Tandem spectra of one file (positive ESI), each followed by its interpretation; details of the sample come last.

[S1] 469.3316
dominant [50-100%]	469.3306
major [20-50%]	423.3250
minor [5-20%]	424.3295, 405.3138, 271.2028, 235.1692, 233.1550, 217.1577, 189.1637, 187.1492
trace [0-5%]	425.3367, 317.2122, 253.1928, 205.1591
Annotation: Tentatively 3-oxoglycyrrhetinic acid, CC1(C(=O)O)CCC2(C)CCC3(C)C(=CC(=O)C4C5(C)CCC(=O)C(C)(C)C5CCC43C)C2C1 or a related isomer (C30H44O4, [M+H]+). RT 7.0 min.
Candidates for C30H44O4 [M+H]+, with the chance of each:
- 12% 3-oxoglycyrrhetinic acid, CC1(C(=O)O)CCC2(C)CCC3(C)C(=CC(=O)C4C5(C)CCC(=O)C(C)(C)C5CCC43C)C2C1
- 88% something else
Assigned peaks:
- 469.3306 C30H45O4+ precursor
- 423.3250 C29H43O2+ loss of CH2O2
- 405.3138 C29H41O+ loss of CH2O2 + H2O
- 317.2122 C20H29O3+
- 235.1692 C15H23O2+
- 217.1577 C15H21O+
- 205.1591 C14H21O+
- 189.1637 C14H21+

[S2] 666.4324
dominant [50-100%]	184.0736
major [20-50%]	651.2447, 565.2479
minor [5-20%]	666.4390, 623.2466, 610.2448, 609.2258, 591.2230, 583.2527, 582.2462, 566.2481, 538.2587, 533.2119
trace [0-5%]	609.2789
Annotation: Tentative composition C33H65NO10P+. Much of the strong signal is not assigned to this ion. RT 7.1 min.

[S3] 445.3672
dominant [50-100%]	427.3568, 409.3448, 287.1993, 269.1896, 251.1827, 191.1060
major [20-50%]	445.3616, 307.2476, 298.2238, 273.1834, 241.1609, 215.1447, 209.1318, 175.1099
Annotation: C29H49O3+; most likely C29H48O3 as [M+H]+. No structure assigned. RT 7.2 min.

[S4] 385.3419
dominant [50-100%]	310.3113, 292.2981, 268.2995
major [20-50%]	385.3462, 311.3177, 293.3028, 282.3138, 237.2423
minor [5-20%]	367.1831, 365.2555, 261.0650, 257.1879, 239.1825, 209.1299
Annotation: Tentative composition C22H45N2O3+. RT 7.2 min.

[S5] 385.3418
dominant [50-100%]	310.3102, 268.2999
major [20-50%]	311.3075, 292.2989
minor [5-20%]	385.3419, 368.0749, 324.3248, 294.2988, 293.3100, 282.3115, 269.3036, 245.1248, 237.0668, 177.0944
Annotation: Tentative composition C22H45N2O3+. A better scan would help confirm this. RT 7.2 min.
Assigned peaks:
- 385.3419 C22H45N2O3+ precursor
- 324.3248 C21H42NO+ loss of CH3NO2
- 310.3102 C20H40NO+ loss of C2H5NO2
- 292.2989 C20H38N+ loss of C2H7NO3
- 268.2999 C18H38N+

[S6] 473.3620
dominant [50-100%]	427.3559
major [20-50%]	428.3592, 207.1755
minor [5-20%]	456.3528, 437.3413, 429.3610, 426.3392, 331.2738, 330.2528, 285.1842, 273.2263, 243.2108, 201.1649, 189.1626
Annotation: C30H49O4+; most likely C30H48O4 as [M+H]+. No structure assigned. RT 7.2 min.

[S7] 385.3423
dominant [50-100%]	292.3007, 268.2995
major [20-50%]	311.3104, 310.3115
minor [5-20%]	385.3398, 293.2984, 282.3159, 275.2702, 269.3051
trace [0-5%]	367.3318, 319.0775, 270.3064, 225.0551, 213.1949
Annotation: C22H45N2O3+; most likely C22H44N2O3 as [M+H]+. No structure assigned. RT 7.2 min.
Assigned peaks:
- 385.3398 C22H45N2O3+ precursor
- 310.3115 C20H40NO+ loss of C2H5NO2
- 292.3007 C20H38N+ loss of C2H7NO3
- 282.3159 C19H40N+
- 275.2702 C15H35N2O2+
- 268.2995 C18H38N+

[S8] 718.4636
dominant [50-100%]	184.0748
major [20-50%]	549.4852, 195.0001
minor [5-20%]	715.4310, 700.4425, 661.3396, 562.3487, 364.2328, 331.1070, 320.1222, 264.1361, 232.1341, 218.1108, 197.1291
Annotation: Tentatively the lipid PS 31:2 (C37H68NO10P, [M+H]+). RT 7.3 min.
Assigned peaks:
- 562.3487 C28H53NO8P+
- 549.4852 C35H65O4+
- 364.2328 C17H34NO7+
- 264.1361 C11H23NO4P+
- 232.1341 C14H18NO2+
- 197.1291 C8H22O3P+
- 184.0748 C12H10NO+

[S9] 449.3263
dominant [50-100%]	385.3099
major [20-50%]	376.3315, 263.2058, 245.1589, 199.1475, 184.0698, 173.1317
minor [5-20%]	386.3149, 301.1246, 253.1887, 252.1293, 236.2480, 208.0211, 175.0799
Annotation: Neutral losses: CH2O2 + H2O to 385.3099. RT 7.4 min.

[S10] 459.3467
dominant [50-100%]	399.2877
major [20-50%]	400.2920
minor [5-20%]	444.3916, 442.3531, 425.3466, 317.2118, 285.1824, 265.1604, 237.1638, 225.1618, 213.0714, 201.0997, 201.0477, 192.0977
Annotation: Tentative composition C29H47O4+. RT 7.4 min.
Assigned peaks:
- 399.2877 C26H39O3+ loss of C3H8O
- 317.2118 C20H29O3+
- 237.1638 C18H21+

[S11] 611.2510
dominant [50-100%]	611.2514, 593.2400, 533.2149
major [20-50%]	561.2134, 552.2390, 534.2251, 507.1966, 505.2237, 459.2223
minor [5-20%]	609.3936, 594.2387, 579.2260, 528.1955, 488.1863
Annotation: Tentative composition C34H35N4O7+. A better scan would help confirm this. RT 7.4 min.
Candidates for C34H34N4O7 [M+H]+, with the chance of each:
- 15% C=Cc1c(C)c2cc3[nH]c(cc4nc(cc5nc(cc1[nH]2)C(C(O)O)=C5CCC(=O)O)C(CCC(=O)O)=C4C)c(CO)c3C=C
- 3% C=CC1=C(CO)c2cc3[nH]c(cc4nc(cc5[nH]c(cc1n2)c(C)c5C=C)C(C(O)O)=C4CCC(=O)O)c(CCC(=O)O)c3C
- 82% something else
Assigned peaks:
- 611.2514 C34H35N4O7+ precursor
- 593.2400 C34H33N4O6+ loss of H2O
- 579.2260 C33H31N4O6+ loss of CH4O
- 561.2134 C33H29N4O5+ loss of CH6O2
- 533.2149 C29H31N3O7+•
- 488.1863 C32H26NO4+

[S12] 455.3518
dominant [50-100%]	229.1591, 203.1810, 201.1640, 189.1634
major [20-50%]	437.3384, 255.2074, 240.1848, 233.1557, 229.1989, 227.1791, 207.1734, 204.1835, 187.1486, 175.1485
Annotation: Ion formula C30H47O3+; adduct and structure open. RT 7.7 min.

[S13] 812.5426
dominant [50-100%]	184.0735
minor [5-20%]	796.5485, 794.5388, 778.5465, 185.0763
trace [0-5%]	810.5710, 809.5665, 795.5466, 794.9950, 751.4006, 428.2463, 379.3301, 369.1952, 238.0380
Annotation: Likely the lipid PC 36:5;O2 (C44H78NO10P, [M+H]+). RT 7.7 min.
Assigned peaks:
- 184.0735 C5H15NO4P+

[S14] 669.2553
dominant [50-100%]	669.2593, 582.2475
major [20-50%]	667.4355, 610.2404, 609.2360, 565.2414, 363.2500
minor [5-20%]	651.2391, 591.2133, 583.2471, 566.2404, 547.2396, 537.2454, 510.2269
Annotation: Neutral losses: C2H4O2 to 609.2360. RT 7.8 min.

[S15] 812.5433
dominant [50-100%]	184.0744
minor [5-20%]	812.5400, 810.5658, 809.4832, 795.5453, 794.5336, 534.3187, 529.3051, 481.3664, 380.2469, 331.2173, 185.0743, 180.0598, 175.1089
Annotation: Ion formula C44H79NO10P+; adduct and structure open. RT 7.8 min.

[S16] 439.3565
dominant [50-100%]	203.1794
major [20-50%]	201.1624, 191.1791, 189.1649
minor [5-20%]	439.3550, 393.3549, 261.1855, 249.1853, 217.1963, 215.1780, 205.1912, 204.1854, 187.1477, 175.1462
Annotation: Tentative composition C30H47O2+. A better scan would help confirm this. RT 7.9 min.

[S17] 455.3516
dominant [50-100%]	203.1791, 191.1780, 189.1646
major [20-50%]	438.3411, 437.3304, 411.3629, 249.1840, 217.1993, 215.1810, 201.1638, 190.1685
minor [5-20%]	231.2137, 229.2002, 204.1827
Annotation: Ion formula C30H47O3+; adduct and structure open. RT 7.9 min.

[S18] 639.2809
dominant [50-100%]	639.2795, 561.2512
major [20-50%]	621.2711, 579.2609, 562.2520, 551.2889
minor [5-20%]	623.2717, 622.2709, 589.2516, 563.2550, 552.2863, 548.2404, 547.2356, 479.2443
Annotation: Tentative composition C36H39N4O7+. RT 8.0 min.
Assigned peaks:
- 639.2795 C36H39N4O7+ precursor
- 621.2711 C36H37N4O6+ loss of H2O
- 579.2609 C34H35N4O5+ loss of C2H4O2
- 561.2512 C34H33N4O4+ loss of C2H6O3
- 552.2863 C34H38N3O4+ loss of C2HNO3
- 551.2889 C35H39N2O4+ loss of CN2O3
- 547.2356 C33H31N4O4+ loss of C3H8O3

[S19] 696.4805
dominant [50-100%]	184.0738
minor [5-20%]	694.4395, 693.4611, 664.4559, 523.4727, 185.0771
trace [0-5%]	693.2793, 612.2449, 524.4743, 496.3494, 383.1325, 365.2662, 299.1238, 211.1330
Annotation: Tentative composition C35H71NO10P+. Likely class: Glycerophospholipids. RT 8.0 min.
Assigned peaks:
- 664.4559 C34H67NO9P+ loss of CH4O
- 523.4727 C33H63O4+
- 184.0738 C5H15NO4P+

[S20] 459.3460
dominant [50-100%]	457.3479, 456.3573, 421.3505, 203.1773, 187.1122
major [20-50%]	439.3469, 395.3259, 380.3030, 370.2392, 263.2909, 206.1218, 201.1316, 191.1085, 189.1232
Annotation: Tentative composition C29H47O4+. Much of the strong signal is not assigned to this ion. RT 8.1 min.

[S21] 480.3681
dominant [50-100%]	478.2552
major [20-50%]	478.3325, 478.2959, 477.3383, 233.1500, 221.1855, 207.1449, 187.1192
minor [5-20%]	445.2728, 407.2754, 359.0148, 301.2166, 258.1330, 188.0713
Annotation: Tentative composition C28H50NO5+. Another ion of the same compound would help confirm this. Much of the strong signal is not assigned to this ion. RT 8.1 min.

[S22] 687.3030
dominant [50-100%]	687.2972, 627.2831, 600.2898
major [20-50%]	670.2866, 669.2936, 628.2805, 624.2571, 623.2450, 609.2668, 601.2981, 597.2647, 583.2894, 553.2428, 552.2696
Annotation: Neutral losses: H2O to 669.2936, C2H4O2 to 627.2831. Tentative formulas, best first: C40H44N2NaO7+, score 0.27. RT 8.2 min.

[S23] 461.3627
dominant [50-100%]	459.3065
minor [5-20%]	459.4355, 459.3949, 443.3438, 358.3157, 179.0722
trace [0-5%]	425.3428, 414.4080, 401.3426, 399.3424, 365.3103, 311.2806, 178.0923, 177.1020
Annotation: Tentative composition C29H49O4+. A better scan would help confirm this. Much of the strong signal is not assigned to this ion. RT 8.2 min.

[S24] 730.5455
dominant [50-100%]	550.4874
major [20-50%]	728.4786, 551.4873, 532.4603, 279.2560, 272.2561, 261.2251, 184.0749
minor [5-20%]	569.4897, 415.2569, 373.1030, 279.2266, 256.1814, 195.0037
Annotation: Ion formula C40H76NO10+; adduct and structure open. A better scan would help confirm this. RT 8.2 min.

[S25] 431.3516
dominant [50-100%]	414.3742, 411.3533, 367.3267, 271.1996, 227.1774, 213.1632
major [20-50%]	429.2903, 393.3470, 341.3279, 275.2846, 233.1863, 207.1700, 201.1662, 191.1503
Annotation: Tentative composition C28H47O3+. Much of the strong signal is not assigned to this ion. RT 8.3 min.

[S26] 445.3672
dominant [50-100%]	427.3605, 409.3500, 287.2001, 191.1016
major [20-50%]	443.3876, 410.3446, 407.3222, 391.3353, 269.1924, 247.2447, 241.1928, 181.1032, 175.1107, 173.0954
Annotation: Ion formula C29H49O3+; adduct and structure open. RT 8.4 min.

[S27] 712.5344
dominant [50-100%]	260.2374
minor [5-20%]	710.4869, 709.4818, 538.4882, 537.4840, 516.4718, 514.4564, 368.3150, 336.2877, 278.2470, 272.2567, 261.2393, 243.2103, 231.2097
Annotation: C40H74NO9+; most likely C40H73NO9 as [M+H]+. No structure assigned. Likely class: Sphingolipids. RT 8.4 min.
Assigned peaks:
- 368.3150 C22H42NO3+
- 278.2470 C18H32NO+
- 260.2374 C18H30N+
- 243.2103 C18H27+
- 231.2097 C17H27+

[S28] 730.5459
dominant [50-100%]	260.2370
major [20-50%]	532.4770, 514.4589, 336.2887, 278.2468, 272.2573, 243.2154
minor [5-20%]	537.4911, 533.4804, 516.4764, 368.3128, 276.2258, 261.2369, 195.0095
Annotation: Tentatively the lipid HexCer 34:2;O4 (C40H75NO10, [M+H]+). RT 8.4 min.
Assigned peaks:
- 516.4764 C34H62NO2+
- 336.2887 C21H38NO2+
- 278.2468 C18H32NO+
- 272.2573 C16H34NO2+
- 260.2370 C18H30N+

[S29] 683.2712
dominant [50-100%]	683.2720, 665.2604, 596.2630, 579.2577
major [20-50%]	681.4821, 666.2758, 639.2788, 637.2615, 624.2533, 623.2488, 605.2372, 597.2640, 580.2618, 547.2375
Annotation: Tentative composition C37H39N4O9+. RT 8.5 min.

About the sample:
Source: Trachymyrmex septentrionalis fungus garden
Acquired on: maXis
Study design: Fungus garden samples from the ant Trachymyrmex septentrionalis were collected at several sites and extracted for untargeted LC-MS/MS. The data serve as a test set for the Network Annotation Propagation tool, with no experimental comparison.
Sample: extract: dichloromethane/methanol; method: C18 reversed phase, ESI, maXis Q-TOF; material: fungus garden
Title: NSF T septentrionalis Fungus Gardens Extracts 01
